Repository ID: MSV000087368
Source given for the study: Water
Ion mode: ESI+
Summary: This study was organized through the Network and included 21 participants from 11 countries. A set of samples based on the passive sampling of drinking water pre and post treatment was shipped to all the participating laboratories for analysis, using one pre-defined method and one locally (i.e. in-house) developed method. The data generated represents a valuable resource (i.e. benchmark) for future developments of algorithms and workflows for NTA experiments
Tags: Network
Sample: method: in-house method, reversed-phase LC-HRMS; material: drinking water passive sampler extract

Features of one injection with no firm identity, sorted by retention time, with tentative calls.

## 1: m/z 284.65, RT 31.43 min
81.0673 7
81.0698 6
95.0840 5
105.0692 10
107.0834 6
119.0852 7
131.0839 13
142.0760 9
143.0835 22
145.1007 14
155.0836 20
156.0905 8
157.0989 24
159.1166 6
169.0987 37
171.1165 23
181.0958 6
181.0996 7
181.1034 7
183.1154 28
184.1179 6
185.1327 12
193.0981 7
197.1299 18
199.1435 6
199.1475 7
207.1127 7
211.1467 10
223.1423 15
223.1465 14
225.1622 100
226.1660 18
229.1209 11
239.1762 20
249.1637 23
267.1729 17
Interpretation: Reads as inorganic or metal-containing ion. A better scan would help confirm this. (p = 0.78)

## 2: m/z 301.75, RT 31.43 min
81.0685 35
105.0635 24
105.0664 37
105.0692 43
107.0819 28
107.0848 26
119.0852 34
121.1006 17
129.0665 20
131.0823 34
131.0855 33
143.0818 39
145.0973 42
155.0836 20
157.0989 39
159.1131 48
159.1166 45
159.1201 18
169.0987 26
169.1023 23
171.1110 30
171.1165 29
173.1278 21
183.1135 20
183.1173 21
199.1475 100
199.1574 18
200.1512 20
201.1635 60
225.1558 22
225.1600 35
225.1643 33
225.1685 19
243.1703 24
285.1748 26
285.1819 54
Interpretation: No formula scored well. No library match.

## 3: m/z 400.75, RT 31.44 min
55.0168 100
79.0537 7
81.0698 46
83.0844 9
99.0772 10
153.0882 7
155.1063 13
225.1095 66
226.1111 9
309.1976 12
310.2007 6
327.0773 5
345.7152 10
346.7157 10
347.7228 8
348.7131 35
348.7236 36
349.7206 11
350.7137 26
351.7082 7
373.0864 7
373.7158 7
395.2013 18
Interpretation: Reads as inorganic or metal-containing ion. A better scan would help confirm this. (p = 0.78)

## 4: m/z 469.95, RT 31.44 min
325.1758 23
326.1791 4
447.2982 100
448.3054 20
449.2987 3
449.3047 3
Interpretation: Reads as inorganic or metal-containing ion. A better scan would help confirm this. (p = 0.78)

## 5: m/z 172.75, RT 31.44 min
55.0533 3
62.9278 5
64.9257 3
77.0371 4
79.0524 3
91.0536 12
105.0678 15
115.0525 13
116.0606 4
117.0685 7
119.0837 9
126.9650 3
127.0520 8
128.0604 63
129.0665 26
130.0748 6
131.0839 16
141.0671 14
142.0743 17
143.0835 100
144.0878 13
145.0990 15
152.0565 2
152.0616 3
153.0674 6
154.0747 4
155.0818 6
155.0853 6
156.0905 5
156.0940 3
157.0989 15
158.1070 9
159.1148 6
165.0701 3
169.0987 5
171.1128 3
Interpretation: No formula scored well. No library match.

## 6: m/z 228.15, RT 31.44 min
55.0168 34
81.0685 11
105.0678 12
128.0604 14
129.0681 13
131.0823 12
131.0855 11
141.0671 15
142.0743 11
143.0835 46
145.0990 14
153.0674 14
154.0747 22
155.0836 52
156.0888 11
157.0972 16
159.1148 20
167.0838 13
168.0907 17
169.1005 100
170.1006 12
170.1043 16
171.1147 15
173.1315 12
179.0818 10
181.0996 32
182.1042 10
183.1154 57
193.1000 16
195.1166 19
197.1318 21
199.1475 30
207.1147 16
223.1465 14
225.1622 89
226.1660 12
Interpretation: Fragments with one fitting formula: 131.0855 C10H11+. No formula scored well. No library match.

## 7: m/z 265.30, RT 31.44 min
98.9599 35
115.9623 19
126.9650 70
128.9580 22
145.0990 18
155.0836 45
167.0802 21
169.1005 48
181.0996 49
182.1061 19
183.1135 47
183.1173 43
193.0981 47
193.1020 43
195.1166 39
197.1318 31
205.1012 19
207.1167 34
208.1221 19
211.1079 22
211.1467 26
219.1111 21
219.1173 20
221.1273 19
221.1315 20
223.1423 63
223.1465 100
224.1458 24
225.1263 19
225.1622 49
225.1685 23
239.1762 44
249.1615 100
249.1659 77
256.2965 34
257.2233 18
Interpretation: No formula scored well. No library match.

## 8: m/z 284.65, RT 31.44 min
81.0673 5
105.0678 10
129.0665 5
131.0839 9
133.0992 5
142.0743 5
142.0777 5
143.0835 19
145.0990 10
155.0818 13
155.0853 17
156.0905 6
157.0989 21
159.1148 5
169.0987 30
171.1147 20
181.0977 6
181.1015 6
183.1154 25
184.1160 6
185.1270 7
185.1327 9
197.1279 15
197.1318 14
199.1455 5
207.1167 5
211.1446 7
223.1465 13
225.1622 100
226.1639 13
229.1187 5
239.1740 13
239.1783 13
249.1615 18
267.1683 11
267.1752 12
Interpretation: Reads as inorganic or metal-containing ion. A better scan would help confirm this. (p = 0.78)

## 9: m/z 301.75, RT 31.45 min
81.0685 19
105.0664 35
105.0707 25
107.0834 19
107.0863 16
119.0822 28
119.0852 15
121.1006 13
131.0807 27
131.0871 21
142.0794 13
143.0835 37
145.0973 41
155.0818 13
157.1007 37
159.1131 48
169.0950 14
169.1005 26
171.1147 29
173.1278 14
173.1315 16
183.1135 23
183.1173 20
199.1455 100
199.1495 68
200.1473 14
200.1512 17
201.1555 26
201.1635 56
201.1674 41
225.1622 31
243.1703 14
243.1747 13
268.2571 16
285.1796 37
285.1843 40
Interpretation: No formula scored well. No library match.

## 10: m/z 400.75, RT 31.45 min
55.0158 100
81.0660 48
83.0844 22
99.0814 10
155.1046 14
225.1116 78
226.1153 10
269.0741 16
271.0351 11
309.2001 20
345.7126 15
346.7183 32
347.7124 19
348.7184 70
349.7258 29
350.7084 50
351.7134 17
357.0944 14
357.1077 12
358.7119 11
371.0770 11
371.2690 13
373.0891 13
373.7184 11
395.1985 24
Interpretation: Reads as inorganic or metal-containing ion. A better scan would help confirm this. (p = 0.78)

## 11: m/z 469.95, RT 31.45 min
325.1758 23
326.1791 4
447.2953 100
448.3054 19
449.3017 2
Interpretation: Reads as inorganic or metal-containing ion. A better scan would help confirm this. (p = 0.78)

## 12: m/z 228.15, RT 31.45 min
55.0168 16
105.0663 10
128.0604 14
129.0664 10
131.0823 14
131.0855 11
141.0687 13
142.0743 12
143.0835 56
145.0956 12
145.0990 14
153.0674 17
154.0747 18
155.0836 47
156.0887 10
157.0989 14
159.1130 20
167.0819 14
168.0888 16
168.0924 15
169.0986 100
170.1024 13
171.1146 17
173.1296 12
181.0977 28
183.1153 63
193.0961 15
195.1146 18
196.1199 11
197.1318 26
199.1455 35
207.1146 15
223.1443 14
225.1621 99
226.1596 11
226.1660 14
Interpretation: Fragments with one fitting formula: 131.0855 C10H11+. No formula scored well. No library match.

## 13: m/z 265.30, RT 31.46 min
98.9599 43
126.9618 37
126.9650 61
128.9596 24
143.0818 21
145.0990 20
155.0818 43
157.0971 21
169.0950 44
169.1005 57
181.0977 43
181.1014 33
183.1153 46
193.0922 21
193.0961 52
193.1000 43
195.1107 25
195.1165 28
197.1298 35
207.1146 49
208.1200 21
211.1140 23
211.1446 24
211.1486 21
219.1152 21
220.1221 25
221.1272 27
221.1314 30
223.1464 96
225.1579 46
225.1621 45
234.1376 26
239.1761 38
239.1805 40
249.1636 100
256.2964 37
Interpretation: No formula scored well. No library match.

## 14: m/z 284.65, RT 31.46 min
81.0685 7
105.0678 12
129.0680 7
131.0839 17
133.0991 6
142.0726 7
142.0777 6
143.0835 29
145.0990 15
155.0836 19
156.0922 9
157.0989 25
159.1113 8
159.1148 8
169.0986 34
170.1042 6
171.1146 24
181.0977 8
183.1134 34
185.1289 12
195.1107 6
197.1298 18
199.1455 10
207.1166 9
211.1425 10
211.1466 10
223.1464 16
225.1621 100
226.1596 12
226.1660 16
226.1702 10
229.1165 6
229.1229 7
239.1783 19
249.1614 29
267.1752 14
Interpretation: Reads as inorganic or metal-containing ion. A better scan would help confirm this. (p = 0.78)

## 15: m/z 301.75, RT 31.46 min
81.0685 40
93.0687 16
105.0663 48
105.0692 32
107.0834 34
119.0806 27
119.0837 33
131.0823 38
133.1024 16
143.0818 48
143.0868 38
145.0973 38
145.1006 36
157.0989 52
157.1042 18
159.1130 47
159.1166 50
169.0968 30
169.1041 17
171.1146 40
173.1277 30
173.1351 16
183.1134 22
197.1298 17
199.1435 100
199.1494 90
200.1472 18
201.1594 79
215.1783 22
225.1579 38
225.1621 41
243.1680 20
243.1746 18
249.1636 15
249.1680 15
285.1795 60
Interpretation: No formula scored well. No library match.

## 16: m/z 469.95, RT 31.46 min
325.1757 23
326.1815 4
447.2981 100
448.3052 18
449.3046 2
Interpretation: Reads as inorganic or metal-containing ion. A better scan would help confirm this. (p = 0.78)
